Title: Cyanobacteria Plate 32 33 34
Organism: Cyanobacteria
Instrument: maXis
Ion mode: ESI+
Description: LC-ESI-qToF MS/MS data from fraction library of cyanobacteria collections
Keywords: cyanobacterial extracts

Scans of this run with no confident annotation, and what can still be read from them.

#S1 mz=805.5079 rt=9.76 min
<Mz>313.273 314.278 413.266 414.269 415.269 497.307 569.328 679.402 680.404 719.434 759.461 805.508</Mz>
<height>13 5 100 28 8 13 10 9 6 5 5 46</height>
<assignment>"C19H37O3+" "" "" "" "" "C25H46NaO8+" "" "" "" "" "C41H68NaO11+ loss of C2H6O" "precursor"</assignment>
Annotation: Best ion formula, uncertain: C43H74NaO12+. A better scan would help confirm this.

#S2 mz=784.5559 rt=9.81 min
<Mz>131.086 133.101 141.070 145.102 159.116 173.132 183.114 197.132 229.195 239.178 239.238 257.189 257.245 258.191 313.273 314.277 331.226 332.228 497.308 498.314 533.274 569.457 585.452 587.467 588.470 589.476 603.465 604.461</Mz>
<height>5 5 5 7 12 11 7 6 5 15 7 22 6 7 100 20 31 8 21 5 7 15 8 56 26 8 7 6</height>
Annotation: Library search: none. No confident formula. Small ions: 159.116 C12H15+, 145.102 C11H13+, 141.070 C11H9+, 133.101 C10H13+.

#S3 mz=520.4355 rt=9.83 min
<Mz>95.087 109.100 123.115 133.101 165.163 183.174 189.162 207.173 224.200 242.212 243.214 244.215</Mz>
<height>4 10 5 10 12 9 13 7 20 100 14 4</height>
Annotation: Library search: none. Candidate ion formulas, none certain: C32H58NO4+, score 0.70. If C32H58NO4+: main product ions: 242.212 C14H28NO2+, 224.200 C14H26NO+, 207.173 C14H23O+, 189.162 C14H21+, 183.174 C12H23O+, 165.163 C12H21+, 133.101 C10H13+, 109.100 C8H13+.

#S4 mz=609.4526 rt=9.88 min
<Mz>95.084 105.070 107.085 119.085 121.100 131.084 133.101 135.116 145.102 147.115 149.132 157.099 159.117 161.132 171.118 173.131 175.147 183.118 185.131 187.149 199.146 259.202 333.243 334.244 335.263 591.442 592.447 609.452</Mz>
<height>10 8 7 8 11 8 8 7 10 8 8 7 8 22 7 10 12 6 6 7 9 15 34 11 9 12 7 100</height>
<assignment>"C7H11+" "C8H9+" "C8H11+" "C9H11+" "C9H13+" "" "C10H13+" "C10H15+" "C11H13+" "" "C11H17+" "" "C12H15+" "C12H17+" "C13H15+" "C13H17+" "C13H19+" "C14H15+" "" "C14H19+" "" "" "C21H33O3+" "" "" "C39H59O4+ loss of H2O" "C39H60O4+•" "precursor"</assignment>
Annotation: Best ion formula, uncertain: C39H61O5+.

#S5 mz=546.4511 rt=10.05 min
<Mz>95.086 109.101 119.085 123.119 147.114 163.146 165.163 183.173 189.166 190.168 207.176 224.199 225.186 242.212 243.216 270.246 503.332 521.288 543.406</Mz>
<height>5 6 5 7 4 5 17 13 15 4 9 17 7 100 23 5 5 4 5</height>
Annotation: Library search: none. No confident formula. Small ions: 109.101 C8H13+, 95.086 C7H11+.

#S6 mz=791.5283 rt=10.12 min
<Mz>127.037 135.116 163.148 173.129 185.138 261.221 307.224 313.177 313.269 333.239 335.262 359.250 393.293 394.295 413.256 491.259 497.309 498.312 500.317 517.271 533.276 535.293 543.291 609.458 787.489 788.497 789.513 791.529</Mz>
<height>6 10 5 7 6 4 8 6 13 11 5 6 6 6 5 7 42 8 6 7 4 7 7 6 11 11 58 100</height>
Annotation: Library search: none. No confident formula. Small ions: 163.148 C12H19+, 135.116 C10H15+.

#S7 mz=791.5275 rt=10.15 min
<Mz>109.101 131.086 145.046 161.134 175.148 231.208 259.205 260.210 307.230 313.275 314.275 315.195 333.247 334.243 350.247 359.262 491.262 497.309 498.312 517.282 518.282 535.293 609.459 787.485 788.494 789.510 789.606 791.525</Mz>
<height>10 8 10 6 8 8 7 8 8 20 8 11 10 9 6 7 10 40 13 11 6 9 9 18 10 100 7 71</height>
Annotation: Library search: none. No confident formula. Small ions: 131.086 C10H11+, 109.101 C8H13+.

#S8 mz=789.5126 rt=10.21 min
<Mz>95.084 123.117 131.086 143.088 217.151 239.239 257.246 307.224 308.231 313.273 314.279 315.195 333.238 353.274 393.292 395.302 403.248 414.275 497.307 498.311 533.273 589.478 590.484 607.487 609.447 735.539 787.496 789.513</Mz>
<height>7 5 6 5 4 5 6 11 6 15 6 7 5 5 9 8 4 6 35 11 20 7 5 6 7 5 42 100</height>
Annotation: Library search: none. No confident formula. Precursor loses C6H12O6 to 609.447. Small ions: 131.086 C10H11+, 123.117 C9H15+.

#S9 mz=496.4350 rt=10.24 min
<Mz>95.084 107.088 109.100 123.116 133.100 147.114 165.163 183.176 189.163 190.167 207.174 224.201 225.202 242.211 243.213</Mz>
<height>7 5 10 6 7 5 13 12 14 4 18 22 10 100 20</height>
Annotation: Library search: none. Candidate ion formulas, none certain: C30H58NO4+, score 0.59. If C30H58NO4+: main product ions: 242.211 C14H28NO2+, 224.201 C14H26NO+, 207.174 C14H23O+, 189.163 C14H21+, 165.163 C12H21+, 123.116 C9H15+, 109.100 C8H13+.

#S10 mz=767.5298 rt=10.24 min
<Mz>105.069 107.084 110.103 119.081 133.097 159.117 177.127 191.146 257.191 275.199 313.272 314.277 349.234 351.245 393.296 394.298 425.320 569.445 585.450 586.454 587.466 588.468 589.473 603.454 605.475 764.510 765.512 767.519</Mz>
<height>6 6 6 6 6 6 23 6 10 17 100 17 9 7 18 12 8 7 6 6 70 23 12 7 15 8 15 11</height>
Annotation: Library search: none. No confident formula. Precursor loses C6H10O5 to 605.475, C6H12O6 to 587.466. Small ions: 159.117 C12H15+, 119.081 C4H11N2O2+, 105.069 C8H9+.

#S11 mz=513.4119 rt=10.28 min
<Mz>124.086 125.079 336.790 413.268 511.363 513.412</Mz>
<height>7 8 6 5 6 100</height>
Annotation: Ion formula C28H58NaO6+; adduct and structure open. This ion alone may not settle the call.

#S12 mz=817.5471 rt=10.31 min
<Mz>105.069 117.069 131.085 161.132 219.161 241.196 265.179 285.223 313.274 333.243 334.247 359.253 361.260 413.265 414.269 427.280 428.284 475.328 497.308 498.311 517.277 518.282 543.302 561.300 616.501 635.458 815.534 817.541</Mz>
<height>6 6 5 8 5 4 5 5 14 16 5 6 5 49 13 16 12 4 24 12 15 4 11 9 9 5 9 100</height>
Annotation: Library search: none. No confident formula. Small ions: 161.132 C12H17+, 131.085 C10H11+, 117.069 C9H9+, 105.069 C8H9+.

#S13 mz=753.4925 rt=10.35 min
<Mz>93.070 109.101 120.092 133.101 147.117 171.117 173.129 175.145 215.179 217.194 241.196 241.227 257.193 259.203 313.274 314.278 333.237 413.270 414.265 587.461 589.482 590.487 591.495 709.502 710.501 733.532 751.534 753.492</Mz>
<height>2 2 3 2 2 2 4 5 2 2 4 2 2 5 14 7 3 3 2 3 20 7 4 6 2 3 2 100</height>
<assignment>"C7H9+" "C8H13+" "" "C10H13+" "C11H15+" "C13H15+" "" "" "C16H23+" "C16H25+" "C18H25+" "" "" "" "C19H37O3+" "" "" "C26H37O4+" "" "C37H64O3P+" "C37H65O5+" "" "C37H67O5+" "C37H74O10P+ loss of CO2" "" "" "" "precursor"</assignment>
Annotation: Tentatively the lipid PI O-29:1 (C38H73O12P, [M+H]+). A better scan would help confirm this.

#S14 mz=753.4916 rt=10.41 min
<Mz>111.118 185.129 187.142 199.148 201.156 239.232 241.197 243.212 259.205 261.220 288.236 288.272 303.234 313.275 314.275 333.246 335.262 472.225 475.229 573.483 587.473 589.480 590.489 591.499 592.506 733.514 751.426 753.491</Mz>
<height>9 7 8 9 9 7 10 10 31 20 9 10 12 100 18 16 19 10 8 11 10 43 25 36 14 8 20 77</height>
<assignment>"" "" "" "C15H19+" "" "" "" "C18H27+" "C18H27O+" "C18H29O+" "" "" "" "C19H37O3+" "" "" "" "" "C19H40O11P+" "" "" "C37H65O5+" "C37H66O5+•" "C37H67O5+" "" "" "" "precursor"</assignment>
Annotation: Best ion formula, uncertain: C38H74O12P+.

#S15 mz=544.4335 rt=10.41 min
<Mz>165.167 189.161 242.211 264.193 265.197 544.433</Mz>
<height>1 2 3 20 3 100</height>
<assignment>"" "" "C14H28NO2+" "C14H27NNaO2+" "" "precursor"</assignment>
Annotation: Best ion formula, uncertain: C32H59NNaO4+. This ion alone may not settle the call.
